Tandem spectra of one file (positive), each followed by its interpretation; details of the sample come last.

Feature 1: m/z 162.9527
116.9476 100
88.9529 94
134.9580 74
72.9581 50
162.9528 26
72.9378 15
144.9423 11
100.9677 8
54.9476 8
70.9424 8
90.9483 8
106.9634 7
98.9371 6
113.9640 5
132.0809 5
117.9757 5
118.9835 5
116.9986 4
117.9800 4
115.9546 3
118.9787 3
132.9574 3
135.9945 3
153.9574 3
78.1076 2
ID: Likely inorganic or metal-containing ion. Confidence 0.65. RT = 12 s

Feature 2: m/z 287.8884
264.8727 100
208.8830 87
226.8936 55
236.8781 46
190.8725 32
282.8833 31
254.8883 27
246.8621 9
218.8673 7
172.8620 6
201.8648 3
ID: Likely inorganic or metal-containing ion. Confidence 0.80. RT = 12 s

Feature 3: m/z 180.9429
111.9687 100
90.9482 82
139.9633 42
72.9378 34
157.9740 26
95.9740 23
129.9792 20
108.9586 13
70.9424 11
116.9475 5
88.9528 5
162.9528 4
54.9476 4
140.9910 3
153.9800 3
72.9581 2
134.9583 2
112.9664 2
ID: Likely inorganic or metal-containing ion. Confidence 0.80. RT = 12 s

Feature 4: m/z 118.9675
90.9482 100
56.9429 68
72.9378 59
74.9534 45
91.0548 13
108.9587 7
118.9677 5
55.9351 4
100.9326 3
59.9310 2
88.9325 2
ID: Likely inorganic or metal-containing ion. Confidence 0.80. RT = 21 s

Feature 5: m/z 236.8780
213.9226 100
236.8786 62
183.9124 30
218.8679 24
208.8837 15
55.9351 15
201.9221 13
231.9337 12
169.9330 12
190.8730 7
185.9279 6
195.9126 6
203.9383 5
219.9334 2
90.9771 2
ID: Likely inorganic or metal-containing ion. Confidence 0.80. RT = 22 s

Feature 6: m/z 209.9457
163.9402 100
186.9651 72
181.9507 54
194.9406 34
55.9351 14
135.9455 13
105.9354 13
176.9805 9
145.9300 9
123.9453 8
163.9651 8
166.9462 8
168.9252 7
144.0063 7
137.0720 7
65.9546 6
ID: Likely inorganic or metal-containing ion. Confidence 0.65. RT = 23 s

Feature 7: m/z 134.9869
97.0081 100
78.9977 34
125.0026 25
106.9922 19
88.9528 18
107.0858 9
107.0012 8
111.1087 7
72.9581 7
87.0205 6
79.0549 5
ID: Neutral losses: CO to 106.9922. RT = 23 s

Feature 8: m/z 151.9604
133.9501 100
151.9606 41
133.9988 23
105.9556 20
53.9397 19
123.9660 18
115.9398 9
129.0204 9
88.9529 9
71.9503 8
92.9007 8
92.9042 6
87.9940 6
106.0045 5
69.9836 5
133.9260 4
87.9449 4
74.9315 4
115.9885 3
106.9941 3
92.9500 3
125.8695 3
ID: Likely inorganic or metal-containing ion. Confidence 0.65. RT = 23 s

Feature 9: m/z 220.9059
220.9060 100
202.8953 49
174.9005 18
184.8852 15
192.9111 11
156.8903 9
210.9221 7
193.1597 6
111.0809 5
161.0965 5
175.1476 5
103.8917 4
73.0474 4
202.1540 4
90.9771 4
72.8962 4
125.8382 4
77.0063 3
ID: Likely inorganic or metal-containing ion. Confidence 0.80. RT = 23 s

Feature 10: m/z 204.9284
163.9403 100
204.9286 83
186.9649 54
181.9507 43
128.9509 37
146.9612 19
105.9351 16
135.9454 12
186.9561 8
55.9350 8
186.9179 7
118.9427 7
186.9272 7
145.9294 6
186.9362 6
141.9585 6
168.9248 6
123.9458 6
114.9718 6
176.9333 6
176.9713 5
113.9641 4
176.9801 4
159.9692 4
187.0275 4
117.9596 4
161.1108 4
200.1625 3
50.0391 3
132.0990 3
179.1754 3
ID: Likely inorganic or metal-containing ion. Confidence 0.65. RT = 23 s

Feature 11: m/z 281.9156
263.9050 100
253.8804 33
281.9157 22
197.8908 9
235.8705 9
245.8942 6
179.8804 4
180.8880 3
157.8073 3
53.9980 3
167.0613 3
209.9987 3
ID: Likely inorganic or metal-containing ion. Confidence 0.65. RT = 24 s

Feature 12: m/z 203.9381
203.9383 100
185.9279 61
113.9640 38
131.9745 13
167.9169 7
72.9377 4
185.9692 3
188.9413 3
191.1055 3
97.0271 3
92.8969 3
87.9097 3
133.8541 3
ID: Likely inorganic or metal-containing ion. Confidence 0.80. RT = 26 s

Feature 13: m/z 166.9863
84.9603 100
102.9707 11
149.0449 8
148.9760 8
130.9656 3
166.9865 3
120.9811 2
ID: Likely inorganic or metal-containing ion. Confidence 0.80. RT = 27 s

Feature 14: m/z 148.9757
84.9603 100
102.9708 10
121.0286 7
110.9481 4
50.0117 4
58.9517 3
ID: Likely calcium adduct ion: CaC2H5O5+. Confidence 0.74. RT = 28 s

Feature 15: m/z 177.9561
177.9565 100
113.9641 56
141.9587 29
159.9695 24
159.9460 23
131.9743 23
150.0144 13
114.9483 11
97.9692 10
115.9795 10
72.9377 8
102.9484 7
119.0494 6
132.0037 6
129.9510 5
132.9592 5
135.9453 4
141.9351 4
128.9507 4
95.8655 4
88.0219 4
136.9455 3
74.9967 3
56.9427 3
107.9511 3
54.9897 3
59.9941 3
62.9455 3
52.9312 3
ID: Likely inorganic or metal-containing ion. Confidence 0.80. RT = 41 s

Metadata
MS platform: Q Exactive
This injection: method: C18 reversed phase UPLC, positive mode, Q Exactive; run type: blank
Dataset: Massive Cotton pos gutcontent faeces
